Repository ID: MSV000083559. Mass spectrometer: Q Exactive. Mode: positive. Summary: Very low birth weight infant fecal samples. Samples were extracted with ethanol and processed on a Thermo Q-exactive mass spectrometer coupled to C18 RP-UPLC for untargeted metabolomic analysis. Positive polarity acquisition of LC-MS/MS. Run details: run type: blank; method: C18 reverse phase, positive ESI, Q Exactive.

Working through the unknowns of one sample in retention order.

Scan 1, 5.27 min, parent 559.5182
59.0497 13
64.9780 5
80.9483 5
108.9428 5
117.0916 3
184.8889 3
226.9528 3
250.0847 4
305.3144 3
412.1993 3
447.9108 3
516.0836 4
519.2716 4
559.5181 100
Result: Likely inorganic or metal-containing ion. This scan alone may not settle the call.

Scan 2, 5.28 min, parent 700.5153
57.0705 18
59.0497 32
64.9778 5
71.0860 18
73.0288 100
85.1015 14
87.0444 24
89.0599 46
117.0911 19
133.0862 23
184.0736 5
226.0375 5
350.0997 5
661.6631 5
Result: By mass alone: 89.0599 C4H9O2+, 87.0444 C4H7O2+, 85.1015 C6H13+, 73.0288 C3H5O2+, 71.0860 C5H11+, 59.0497 C3H7O+, 57.0705 C4H9+.

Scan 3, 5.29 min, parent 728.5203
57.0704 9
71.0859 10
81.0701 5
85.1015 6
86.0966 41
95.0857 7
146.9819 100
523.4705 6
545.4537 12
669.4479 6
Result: C38H76NNaO8P+; most likely C38H76NO8P as [M+Na]+. No structure assigned. Likely class: Glycerophospholipids.
Peak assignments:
- 669.4479 = C35H67NaO8P+ (loss of C3H9N)
- 545.4537 = C33H62NaO4+
- 146.9819 = C2H5NaO4P+
- 95.0857 = C7H11+
- 86.0966 = C5H12N+
- 85.1015 = C6H13+
- 81.0701 = C6H9+
- 71.0859 = C5H11+
- 57.0704 = C4H9+

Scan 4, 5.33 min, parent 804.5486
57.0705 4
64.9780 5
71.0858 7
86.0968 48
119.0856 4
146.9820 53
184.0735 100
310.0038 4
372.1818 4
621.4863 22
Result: Best ion formula, uncertain: C44H80NNaO8P+.
Peak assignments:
- 372.1818 = C21H26NO5+
- 146.9820 = C2H5NaO4P+
- 119.0856 = C9H11+
- 86.0968 = C5H12N+
- 71.0858 = C5H11+

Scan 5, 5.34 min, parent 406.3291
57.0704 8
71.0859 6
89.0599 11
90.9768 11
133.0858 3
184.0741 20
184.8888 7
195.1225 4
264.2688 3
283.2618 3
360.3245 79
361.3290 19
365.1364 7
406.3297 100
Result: C23H45NNaO3+; most likely C23H45NO3 as [M+Na]+. No structure assigned. Another ion of the same compound would help confirm this.
Peak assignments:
- 406.3297 = precursor
- 360.3245 = C22H43NNaO+ (loss of CH2O2)
- 283.2618 = C18H35O2+
- 71.0859 = C5H11+
- 57.0704 = C4H9+

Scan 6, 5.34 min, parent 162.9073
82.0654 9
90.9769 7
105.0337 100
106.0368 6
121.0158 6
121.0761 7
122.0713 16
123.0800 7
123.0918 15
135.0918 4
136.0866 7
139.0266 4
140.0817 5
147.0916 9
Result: Unassigned.

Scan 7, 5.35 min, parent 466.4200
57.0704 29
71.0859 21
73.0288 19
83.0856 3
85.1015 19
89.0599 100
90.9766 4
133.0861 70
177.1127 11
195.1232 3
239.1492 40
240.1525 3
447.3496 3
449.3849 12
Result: By mass alone: 89.0599 C4H9O2+, 85.1015 C6H13+, 73.0288 C3H5O2+, 71.0859 C5H11+, 57.0704 C4H9+.

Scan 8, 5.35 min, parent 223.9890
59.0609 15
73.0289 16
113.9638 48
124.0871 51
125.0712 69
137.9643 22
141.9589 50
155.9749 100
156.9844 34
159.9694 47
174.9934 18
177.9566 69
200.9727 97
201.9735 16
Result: Likely inorganic or metal-containing ion.

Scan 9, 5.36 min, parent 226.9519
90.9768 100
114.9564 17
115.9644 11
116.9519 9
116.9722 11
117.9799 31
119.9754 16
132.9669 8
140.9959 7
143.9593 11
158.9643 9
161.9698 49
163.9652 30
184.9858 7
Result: Likely inorganic or metal-containing ion.

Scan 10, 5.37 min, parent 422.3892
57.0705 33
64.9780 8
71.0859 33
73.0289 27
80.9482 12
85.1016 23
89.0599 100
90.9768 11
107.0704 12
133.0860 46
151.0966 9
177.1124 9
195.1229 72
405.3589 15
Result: By mass alone: 107.0704 C4H11O3+, 89.0599 C4H9O2+, 85.1016 C6H13+, 73.0289 C3H5O2+, 71.0859 C5H11+, 57.0705 C4H9+.

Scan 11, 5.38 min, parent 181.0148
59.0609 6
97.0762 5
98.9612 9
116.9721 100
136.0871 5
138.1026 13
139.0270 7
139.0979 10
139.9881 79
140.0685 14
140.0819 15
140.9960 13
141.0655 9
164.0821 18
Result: Probably not a sample metabolite as such: nickel adduct ion, NiC6H9N3+.

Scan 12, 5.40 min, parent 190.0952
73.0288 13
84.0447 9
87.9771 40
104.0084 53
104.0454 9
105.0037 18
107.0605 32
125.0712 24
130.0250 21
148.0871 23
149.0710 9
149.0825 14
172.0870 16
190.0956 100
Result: By mass alone: 107.0605 C6H7N2+, 84.0447 C4H6NO+.

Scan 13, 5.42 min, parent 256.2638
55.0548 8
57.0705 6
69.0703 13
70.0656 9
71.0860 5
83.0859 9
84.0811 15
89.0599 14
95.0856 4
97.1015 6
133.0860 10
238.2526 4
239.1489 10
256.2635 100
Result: C16H34NO+; most likely C16H33NO as [M+H]+. No structure assigned.
Peak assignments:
- 256.2635 = precursor
- 238.2526 = C16H32N+ (loss of H2O)
- 97.1015 = C7H13+
- 95.0856 = C7H11+
- 84.0811 = C5H10N+
- 83.0859 = C6H11+
- 71.0860 = C5H11+
- 70.0656 = C4H8N+
- 69.0703 = C5H9+
- 57.0705 = C4H9+
- 55.0548 = C4H7+

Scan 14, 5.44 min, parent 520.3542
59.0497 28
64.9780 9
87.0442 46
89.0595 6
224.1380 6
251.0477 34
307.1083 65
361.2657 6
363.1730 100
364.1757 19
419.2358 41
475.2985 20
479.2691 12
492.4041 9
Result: [M+NH4]+ of C30H47O4P; best candidate, uncertain: bis(2,4-ditert-butylphenyl) ethyl phosphate, CCOP(=O)(Oc1ccc(C(C)(C)C)cc1C(C)(C)C)Oc1ccc(C(C)(C)C)cc1C(C)(C)C.
Ranked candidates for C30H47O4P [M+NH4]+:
- bis(2,4-ditert-butylphenyl) ethyl phosphate, CCOP(=O)(Oc1ccc(C(C)(C)C)cc1C(C)(C)C)Oc1ccc(C(C)(C)C)cc1C(C)(C)C, p=0.52
- other, p=0.48
Peak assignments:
- 475.2985 = C28H44O4P+ (loss of C2H7N)
- 419.2358 = C24H36O4P+
- 363.1730 = C20H28O4P+
- 307.1083 = C16H20O4P+
- 251.0477 = C12H12O4P+
- 59.0497 = C3H7O+

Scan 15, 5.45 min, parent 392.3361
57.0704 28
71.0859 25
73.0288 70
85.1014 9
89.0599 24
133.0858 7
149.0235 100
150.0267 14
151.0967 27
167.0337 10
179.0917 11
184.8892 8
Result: C21H46NO5+; most likely C21H42O5 as [M+NH4]+. No structure assigned.
Ranked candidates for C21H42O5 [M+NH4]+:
- CCCCCCCCCCCCCCOCCOCCOCCOC=O (in silico), p=0.19
- other, p=0.81
Peak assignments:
- 179.0917 = C7H15O5+
- 151.0967 = C6H15O4+
- 85.1014 = C6H13+
- 73.0288 = C3H5O2+
- 71.0859 = C5H11+
- 57.0704 = C4H9+

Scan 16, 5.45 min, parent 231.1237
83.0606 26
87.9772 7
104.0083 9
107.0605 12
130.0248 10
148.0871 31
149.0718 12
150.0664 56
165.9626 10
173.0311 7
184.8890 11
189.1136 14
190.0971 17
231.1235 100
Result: Composition C12H15N4O+; not identified further. This scan alone may not settle the call.
Peak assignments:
- 231.1235 = precursor
- 190.0971 = C10H12N3O+ (loss of C2H3N)
- 189.1136 = C10H13N4+ (loss of C2H2O)
- 150.0664 = C7H8N3O+ (loss of C5H7N)
- 149.0718 = C8H9N2O+ (loss of C4H6N2)
- 148.0871 = C8H10N3+ (loss of C4H5NO)
- 107.0605 = C6H7N2+
- 83.0606 = C4H7N2+

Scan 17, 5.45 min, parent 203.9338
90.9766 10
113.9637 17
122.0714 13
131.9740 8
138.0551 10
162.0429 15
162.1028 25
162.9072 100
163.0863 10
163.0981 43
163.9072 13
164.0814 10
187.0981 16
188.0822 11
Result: Likely inorganic or metal-containing ion. This scan alone may not settle the call.

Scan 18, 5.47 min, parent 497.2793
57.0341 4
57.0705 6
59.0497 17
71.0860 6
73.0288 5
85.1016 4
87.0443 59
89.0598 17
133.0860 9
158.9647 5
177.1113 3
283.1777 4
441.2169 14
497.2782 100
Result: Composition C28H43NaO4P+; not identified further. Another ion of the same compound would help confirm this.

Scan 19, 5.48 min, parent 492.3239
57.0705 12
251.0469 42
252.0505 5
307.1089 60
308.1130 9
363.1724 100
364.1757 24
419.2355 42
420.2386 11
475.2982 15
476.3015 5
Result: [M+NH4]+ of C28H43O4P; best candidate, uncertain: bis(2,4-ditert-butylphenyl) hydrogen phosphate, CC(C)(C)c1ccc(OP(=O)(O)Oc2ccc(C(C)(C)C)cc2C(C)(C)C)c(C(C)(C)C)c1.
Ranked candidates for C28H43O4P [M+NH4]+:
- bis(2,4-ditert-butylphenyl) hydrogen phosphate, CC(C)(C)c1ccc(OP(=O)(O)Oc2ccc(C(C)(C)C)cc2C(C)(C)C)c(C(C)(C)C)c1, p=0.64
- bis(2,6-ditert-butylphenyl) hydrogen phosphate, CC(C)(C)c1cccc(C(C)(C)C)c1OP(=O)(O)Oc1c(C(C)(C)C)cccc1C(C)(C)C, p=0.04
- bis(3,5-ditert-butylphenyl) hydrogen phosphate, CC(C)(C)c1cc(OP(=O)(O)Oc2cc(C(C)(C)C)cc(C(C)(C)C)c2)cc(C(C)(C)C)c1, p=0.03
- other, p=0.29
Peak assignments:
- 475.2982 = C28H44O4P+ (loss of NH3)
- 419.2355 = C24H36O4P+ (loss of C4H11N)
- 363.1724 = C20H28O4P+
- 307.1089 = C16H20O4P+
- 251.0469 = C12H12O4P+
- 57.0705 = C4H9+

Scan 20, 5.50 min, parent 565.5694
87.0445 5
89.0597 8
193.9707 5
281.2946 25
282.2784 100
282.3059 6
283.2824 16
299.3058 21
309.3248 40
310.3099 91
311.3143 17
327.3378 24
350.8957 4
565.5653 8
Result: [M+H]+ of C36H72N2O2; probably N-[2-(hexadecanoylamino)ethyl]octadecanamide, CCCCCCCCCCCCCCCCCC(=O)NCCNC(=O)CCCCCCCCCCCCCCC or a near isomer. Likely class: Fatty Acyls.
Ranked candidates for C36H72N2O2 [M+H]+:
- N-[2-(hexadecanoylamino)ethyl]octadecanamide, CCCCCCCCCCCCCCCCCC(=O)NCCNC(=O)CCCCCCCCCCCCCCC, p=0.73
- other, p=0.27
Peak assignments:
- 565.5653 = precursor
- 327.3378 = C20H43N2O+
- 310.3099 = C20H40NO+
- 299.3058 = C18H39N2O+
- 282.2784 = C18H36NO+
- 281.2946 = C18H37N2+
- 87.0445 = C4H7O2+

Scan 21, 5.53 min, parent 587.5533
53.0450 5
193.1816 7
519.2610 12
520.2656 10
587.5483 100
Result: Composition C36H72N2NaO2+; not identified further. Another ion of the same compound would help confirm this.

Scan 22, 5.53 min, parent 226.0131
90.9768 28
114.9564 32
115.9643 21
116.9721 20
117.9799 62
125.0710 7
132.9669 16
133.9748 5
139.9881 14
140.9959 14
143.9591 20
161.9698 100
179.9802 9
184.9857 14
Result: Likely inorganic or metal-containing ion.

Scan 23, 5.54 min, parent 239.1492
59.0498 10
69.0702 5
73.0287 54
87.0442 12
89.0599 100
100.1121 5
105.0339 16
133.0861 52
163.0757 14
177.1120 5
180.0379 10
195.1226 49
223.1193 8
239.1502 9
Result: [M+H]+ of C10H22O6, probably pentaethylene glycol, OCCOCCOCCOCCOCCO.
Ranked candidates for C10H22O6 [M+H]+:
- pentaethylene glycol, OCCOCCOCCOCCOCCO, p=0.86
- other, p=0.14
Peak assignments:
- 239.1502 = precursor
- 223.1193 = C9H19O6+ (loss of CH4)
- 195.1226 = C8H19O5+ (loss of C2H4O)
- 177.1120 = C8H17O4+ (loss of C2H6O2)
- 133.0861 = C6H13O3+
- 105.0339 = C7H5O+
- 89.0599 = C4H9O2+
- 87.0442 = C4H7O2+
- 73.0287 = C3H5O2+
- 69.0702 = C5H9+
- 59.0498 = C3H7O+

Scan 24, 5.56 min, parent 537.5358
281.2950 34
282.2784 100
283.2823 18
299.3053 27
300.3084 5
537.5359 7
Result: Tentatively N-[2-(hexadecanoylamino)ethyl]hexadecanamide, CCCCCCCCCCCCCCCC(=O)NCCNC(=O)CCCCCCCCCCCCCCC or a related isomer (C34H68N2O2, [M+H]+). Likely class: Fatty Acyls.
Ranked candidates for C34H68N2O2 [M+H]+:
- N-[2-(hexadecanoylamino)ethyl]hexadecanamide, CCCCCCCCCCCCCCCC(=O)NCCNC(=O)CCCCCCCCCCCCCCC, p=0.68
- other, p=0.32
Peak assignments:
- 537.5359 = precursor
- 299.3053 = C18H39N2O+
- 282.2784 = C18H36NO+
- 281.2950 = C18H37N2+

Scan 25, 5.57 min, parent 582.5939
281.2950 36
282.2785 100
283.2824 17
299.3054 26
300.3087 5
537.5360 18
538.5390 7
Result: Tentatively N-[2-(hexadecanoylamino)ethyl]octadecanamide, CCCCCCCCCCCCCCCCCC(=O)NCCNC(=O)CCCCCCCCCCCCCCC or a related isomer (C36H72N2O2, [M+NH4]+).
Ranked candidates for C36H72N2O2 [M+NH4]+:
- N-[2-(hexadecanoylamino)ethyl]octadecanamide, CCCCCCCCCCCCCCCCCC(=O)NCCNC(=O)CCCCCCCCCCCCCCC, p=0.50
- other, p=0.50
Peak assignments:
- 537.5360 = C34H69N2O2+ (loss of C2H7N)
- 299.3054 = C18H39N2O+
- 282.2785 = C18H36NO+
- 281.2950 = C18H37N2+

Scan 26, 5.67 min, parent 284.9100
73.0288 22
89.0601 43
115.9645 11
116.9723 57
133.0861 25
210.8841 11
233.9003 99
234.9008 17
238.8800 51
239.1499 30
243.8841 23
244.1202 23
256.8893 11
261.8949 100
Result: Likely inorganic or metal-containing ion.

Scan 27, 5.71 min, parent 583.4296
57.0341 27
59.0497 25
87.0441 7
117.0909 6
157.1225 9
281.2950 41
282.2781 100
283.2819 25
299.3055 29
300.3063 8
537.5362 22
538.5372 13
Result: By mass alone: 87.0441 C4H7O2+, 59.0497 C3H7O+, 57.0341 C3H5O+.

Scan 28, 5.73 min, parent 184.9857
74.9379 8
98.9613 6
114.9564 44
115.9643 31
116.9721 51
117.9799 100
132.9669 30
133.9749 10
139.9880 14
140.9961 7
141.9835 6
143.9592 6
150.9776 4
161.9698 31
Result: Likely inorganic or metal-containing ion.

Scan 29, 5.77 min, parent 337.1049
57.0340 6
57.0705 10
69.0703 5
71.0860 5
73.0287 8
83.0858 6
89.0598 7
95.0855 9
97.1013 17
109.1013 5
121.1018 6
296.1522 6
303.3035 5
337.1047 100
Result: Best ion formula, uncertain: C18H18NaO5+. This scan alone may not settle the call.
Peak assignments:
- 337.1047 = precursor
- 121.1018 = C9H13+
- 109.1013 = C8H13+
- 97.1013 = C7H13+
- 95.0855 = C7H11+
- 83.0858 = C6H11+
- 73.0287 = C3H5O2+
- 71.0860 = C5H11+
- 69.0703 = C5H9+
- 57.0705 = C4H9+
- 57.0340 = C3H5O+
